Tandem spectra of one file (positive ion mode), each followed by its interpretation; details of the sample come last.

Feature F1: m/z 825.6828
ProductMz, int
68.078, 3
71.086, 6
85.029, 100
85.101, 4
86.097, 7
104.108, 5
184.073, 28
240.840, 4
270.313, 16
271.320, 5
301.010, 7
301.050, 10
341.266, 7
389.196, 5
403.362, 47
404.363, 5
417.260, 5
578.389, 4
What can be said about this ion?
A weak lead: SM 43:3;O2, C48H94N2O6P, [M]+.
Peak assignments: 184.073: C5H15NO4P+; 104.108: C5H14NO+; 86.097: C5H12N+; 85.029: C4H5O2+; 71.086: C5H11+

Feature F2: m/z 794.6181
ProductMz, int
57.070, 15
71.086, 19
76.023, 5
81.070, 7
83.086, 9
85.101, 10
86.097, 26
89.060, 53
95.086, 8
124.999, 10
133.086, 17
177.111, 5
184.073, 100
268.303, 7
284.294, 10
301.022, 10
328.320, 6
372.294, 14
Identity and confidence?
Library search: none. No formula scored well. Low-mass fragments fit 133.086 C6H13O3+, 95.086 C7H11+, 89.060 C4H9O2+, 86.097 C5H12N+, 85.101 C6H13+, 83.086 C6H11+, 81.070 C6H9+, 71.086 C5H11+, 57.070 C4H9+.

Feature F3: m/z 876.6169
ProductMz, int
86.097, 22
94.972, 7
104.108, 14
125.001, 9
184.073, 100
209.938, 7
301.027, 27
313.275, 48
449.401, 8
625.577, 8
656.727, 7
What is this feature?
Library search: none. No formula scored well. Low-mass fragments fit 104.108 C5H14NO+, 86.097 C5H12N+.

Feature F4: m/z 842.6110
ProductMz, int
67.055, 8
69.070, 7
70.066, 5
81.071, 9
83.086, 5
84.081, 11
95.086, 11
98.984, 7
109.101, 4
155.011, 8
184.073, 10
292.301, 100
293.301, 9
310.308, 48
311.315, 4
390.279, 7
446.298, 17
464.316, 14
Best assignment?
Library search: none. No formula scored well. Low-mass fragments fit 95.086 C7H11+, 84.081 C5H10N+, 83.086 C6H11+, 81.071 C6H9+, 69.070 C5H9+, 67.055 C5H7+.

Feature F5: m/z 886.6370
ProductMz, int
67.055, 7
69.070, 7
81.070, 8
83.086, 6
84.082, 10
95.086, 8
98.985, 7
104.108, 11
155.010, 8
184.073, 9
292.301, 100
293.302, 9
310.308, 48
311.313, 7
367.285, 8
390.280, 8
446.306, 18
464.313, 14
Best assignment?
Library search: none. No formula scored well. Low-mass fragments fit 104.108 C5H14NO+, 95.086 C7H11+, 84.082 C5H10N+, 83.086 C6H11+, 81.070 C6H9+, 69.070 C5H9+, 67.055 C5H7+.

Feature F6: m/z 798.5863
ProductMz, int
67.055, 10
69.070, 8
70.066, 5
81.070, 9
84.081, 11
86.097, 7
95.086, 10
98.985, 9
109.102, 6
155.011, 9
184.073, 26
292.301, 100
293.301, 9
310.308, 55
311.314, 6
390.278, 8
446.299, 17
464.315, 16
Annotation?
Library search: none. No formula scored well. Low-mass fragments fit 109.102 C8H13+, 95.086 C7H11+, 86.097 C5H12N+, 84.081 C5H10N+, 81.070 C6H9+, 70.066 C4H8N+, 69.070 C5H9+, 67.055 C5H7+.

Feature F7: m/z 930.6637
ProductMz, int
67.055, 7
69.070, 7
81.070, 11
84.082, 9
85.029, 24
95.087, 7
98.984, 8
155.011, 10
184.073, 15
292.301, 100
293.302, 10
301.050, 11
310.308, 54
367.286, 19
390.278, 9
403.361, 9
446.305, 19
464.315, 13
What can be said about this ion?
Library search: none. No formula scored well. Low-mass fragments fit 85.029 C4H5O2+, 81.070 C6H9+, 69.070 C5H9+, 67.055 C5H7+.

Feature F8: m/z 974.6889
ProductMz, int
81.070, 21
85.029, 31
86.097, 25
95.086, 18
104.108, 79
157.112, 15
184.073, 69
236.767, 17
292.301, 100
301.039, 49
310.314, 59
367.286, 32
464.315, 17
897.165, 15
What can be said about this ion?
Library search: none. No formula scored well. Low-mass fragments fit 104.108 C5H14NO+, 95.086 C7H11+, 86.097 C5H12N+, 85.029 C4H5O2+, 81.070 C6H9+.

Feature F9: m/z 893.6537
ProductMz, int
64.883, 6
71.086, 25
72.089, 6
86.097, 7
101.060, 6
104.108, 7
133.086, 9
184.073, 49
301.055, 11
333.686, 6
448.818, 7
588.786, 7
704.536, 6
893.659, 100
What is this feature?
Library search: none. No formula scored well. Low-mass fragments fit 133.086 C6H13O3+, 104.108 C5H14NO+, 101.060 C5H9O2+, 86.097 C5H12N+, 71.086 C5H11+.

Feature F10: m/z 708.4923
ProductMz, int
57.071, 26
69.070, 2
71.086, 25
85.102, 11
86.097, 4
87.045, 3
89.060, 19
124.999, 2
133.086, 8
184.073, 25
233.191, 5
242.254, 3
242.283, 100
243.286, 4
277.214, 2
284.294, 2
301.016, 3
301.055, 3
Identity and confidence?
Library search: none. No formula scored well. Low-mass fragments fit 133.086 C6H13O3+, 89.060 C4H9O2+, 85.102 C6H13+, 71.086 C5H11+, 57.071 C4H9+.

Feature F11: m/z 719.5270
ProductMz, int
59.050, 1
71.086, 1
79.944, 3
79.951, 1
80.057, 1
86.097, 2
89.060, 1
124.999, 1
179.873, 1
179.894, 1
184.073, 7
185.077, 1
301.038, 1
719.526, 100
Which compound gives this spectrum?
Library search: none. No formula scored well. Low-mass fragments fit 89.060 C4H9O2+, 86.097 C5H12N+, 71.086 C5H11+.

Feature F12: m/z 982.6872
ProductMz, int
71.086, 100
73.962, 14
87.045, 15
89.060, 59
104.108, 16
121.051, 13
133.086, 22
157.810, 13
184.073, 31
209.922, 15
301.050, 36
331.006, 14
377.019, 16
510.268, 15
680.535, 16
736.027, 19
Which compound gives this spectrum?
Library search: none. No formula scored well. Low-mass fragments fit 133.086 C6H13O3+, 104.108 C5H14NO+, 89.060 C4H9O2+, 87.045 C4H7O2+, 71.086 C5H11+.

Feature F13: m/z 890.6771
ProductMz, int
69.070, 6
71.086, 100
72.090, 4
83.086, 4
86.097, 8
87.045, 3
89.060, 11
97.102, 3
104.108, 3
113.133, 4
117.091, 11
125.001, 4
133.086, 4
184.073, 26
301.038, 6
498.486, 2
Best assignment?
Tentative composition C45H96NO15+. The call may need more than this one scan.
Peak assignments: 184.073: C9H12O4+•; 117.091: C6H13O2+; 113.133: C8H17+; 89.060: C4H9O2+; 83.086: C6H11+; 71.086: C5H11+; 69.070: C5H9+

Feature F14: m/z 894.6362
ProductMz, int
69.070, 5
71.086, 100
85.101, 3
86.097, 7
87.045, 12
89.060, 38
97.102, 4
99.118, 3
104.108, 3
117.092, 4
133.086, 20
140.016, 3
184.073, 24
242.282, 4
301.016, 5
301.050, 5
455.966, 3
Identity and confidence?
Ion C43H92NO17+, likely [M+NH4]+ of C43H88O17; structure open.
Candidates for C43H88O17 [M+NH4]+, with the chance of each: CCCCCCCCCCCOCCOCCOCCOCCOCCOCCOCCOCCOCCOCCOCCOCCOCCOCCOCCOCCO 0.44; other 0.56
Peak assignments: 184.073: C9H12O4+•; 133.086: C6H13O3+; 89.060: C4H9O2+; 87.045: C4H7O2+; 71.086: C5H11+; 69.070: C5H9+

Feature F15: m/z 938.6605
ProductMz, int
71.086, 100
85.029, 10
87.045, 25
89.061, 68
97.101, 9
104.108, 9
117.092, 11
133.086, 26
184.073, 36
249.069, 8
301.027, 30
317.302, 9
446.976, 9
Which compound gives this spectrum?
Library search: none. No formula scored well. Low-mass fragments fit 133.086 C6H13O3+, 117.092 C6H13O2+, 104.108 C5H14NO+, 97.101 C7H13+, 87.045 C4H7O2+, 85.029 C4H5O2+, 71.086 C5H11+.

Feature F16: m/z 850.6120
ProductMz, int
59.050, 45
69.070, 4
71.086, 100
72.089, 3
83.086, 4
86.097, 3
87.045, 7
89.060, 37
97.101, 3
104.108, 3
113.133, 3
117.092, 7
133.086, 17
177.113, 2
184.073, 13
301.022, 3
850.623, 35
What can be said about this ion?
Tentative composition C41H88NO16+.
Candidates for C41H84O16 [M+NH4]+, with the chance of each: CCCCCCCCOCC(C)OCC(C)OCC(C)OCCOCCOCCOCCOCCOCCOCCOCCOCCOCCOCCOCCO (in silico) 0.14; other 0.86
Peak assignments: 184.073: C9H12O4+•; 133.086: C6H13O3+; 117.092: C6H13O2+; 89.060: C4H9O2+; 87.045: C4H7O2+; 71.086: C5H11+; 69.070: C5H9+; 59.050: C3H7O+

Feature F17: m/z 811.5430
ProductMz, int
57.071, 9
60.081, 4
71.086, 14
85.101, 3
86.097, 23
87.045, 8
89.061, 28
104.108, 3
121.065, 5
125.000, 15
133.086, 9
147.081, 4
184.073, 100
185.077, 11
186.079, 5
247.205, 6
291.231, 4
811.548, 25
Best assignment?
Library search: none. No formula scored well. Low-mass fragments fit 121.065 C8H9O+, 89.061 C4H9O2+, 87.045 C4H7O2+, 86.097 C5H12N+, 71.086 C5H11+, 57.071 C4H9+.

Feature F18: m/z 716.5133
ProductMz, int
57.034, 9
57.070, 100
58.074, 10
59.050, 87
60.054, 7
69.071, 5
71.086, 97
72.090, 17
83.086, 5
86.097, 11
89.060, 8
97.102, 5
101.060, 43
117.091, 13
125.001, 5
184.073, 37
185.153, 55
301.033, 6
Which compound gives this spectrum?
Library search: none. No formula scored well. Low-mass fragments fit 117.091 C6H13O2+, 89.060 C4H9O2+, 86.097 C5H12N+, 71.086 C5H11+, 59.050 C3H7O+, 57.070 C4H9+.

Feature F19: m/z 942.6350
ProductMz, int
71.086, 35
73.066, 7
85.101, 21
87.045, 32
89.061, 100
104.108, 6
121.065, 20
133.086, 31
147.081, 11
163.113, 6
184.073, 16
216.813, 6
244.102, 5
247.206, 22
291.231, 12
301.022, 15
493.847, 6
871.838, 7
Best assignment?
[M+NH4]+ of C47H88O17; a weak lead is CCCCCCCCCc1ccc(OCCOCCOCCOCCOCCOCCOCCOCCOCCOCCOCCOCCOCCOCCOCCOCCO)cc1 or something close to it.
Candidates for C47H88O17 [M+NH4]+, with the chance of each: CCCCCCCCCc1ccc(OCCOCCOCCOCCOCCOCCOCCOCCOCCOCCOCCOCCOCCOCCOCCOCCO)cc1 0.37; CCCCCCC(C)(C)c1ccc(OCCOCCOCCOCCOCCOCCOCCOCCOCCOCCOCCOCCOCCOCCOCCOCCO)cc1 0.07; CCCCCC(C)(CC)c1ccc(OCCOCCOCCOCCOCCOCCOCCOCCOCCOCCOCCOCCOCCOCCOCCOCCO)cc1 0.06; CCCC(C)(CC(C)C)c1ccc(OCCOCCOCCOCCOCCOCCOCCOCCOCCOCCOCCOCCOCCOCCOCCOCCO)cc1 0.06; other 0.44
Peak assignments: 291.231: C19H31O2+; 247.206: C17H27O+; 244.102: C7H18NO8+; 184.073: C9H12O4+•; 147.081: C10H11O+; 133.086: C6H13O3+; 121.065: C8H9O+; 89.061: C4H9O2+; 87.045: C4H7O2+; 85.101: C6H13+; 73.066: C4H9O+; 71.086: C5H11+

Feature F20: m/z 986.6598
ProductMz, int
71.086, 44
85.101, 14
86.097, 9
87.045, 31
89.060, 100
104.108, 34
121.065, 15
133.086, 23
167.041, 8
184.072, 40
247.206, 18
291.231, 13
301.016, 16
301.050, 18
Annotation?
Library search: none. No formula scored well. Low-mass fragments fit 133.086 C6H13O3+, 121.065 C8H9O+, 104.108 C5H14NO+, 89.060 C4H9O2+, 87.045 C4H7O2+, 86.097 C5H12N+, 85.101 C6H13+, 71.086 C5H11+.

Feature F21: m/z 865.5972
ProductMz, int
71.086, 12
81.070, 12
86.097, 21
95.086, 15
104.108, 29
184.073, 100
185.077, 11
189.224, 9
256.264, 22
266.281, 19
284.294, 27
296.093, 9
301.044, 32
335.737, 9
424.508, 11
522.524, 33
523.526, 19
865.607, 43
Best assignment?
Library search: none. No formula scored well. Low-mass fragments fit 104.108 C5H14NO+, 95.086 C7H11+, 86.097 C5H12N+, 81.070 C6H9+, 71.086 C5H11+.

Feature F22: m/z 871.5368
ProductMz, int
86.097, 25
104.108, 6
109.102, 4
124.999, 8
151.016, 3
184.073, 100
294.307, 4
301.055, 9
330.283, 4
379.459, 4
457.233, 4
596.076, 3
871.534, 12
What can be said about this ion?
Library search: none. No formula scored well. Low-mass fragments fit 104.108 C5H14NO+, 86.097 C5H12N+.

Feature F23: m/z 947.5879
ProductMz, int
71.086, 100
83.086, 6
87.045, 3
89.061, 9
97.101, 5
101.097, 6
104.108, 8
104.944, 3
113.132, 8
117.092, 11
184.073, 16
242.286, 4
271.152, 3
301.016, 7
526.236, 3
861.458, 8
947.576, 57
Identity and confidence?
[M+Na]+ of C47H88O17; a weak lead is CCCCCCCCCc1ccc(OCCOCCOCCOCCOCCOCCOCCOCCOCCOCCOCCOCCOCCOCCOCCOCCO)cc1 or something close to it. Another ion of the same compound would help confirm this.
Peak assignments: 301.016: C9H10NaO10+; 184.073: C9H12O4+•; 117.092: C6H13O2+; 113.132: C8H17+; 101.097: C6H13O+; 97.101: C7H13+; 89.061: C4H9O2+; 83.086: C6H11+; 71.086: C5H11+

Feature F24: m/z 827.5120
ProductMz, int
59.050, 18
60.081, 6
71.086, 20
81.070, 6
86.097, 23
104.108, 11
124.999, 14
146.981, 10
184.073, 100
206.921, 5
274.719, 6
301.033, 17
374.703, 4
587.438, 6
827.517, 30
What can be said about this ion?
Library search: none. No formula scored well. Low-mass fragments fit 104.108 C5H14NO+, 86.097 C5H12N+, 81.070 C6H9+, 71.086 C5H11+, 60.081 C3H10N+, 59.050 C3H7O+.

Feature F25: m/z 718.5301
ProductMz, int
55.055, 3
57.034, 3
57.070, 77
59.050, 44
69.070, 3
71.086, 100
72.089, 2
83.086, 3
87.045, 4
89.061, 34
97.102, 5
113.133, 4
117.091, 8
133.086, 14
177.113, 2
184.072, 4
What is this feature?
Tentative composition C35H76NO13+.
Candidates for C35H72O13 [M+NH4]+, with the chance of each: CCCCCCCCOCC(C)OCC(C)OCC(C)OCCOCCOCCOCCOCCOCCOCCOCCOCCO (in silico) 0.21; other 0.79
Peak assignments: 133.086: C6H13O3+; 117.091: C6H13O2+; 113.133: C8H17+; 97.102: C7H13+; 89.061: C4H9O2+; 87.045: C4H7O2+; 71.086: C5H11+; 59.050: C3H7O+; 57.070: C4H9+

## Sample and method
Organism listed for the study: Rattus norvegicus
Instrument: Thermo Q Exactive HF-X Orbitrap
Run details: method: positive ion mode, reversed phase HSS T3; chromatography: Reversed phase; ACQUITY UPLC HSS T3 (100 x 2.1mm,1.8um); material: Rat H9C2 cell line
Title: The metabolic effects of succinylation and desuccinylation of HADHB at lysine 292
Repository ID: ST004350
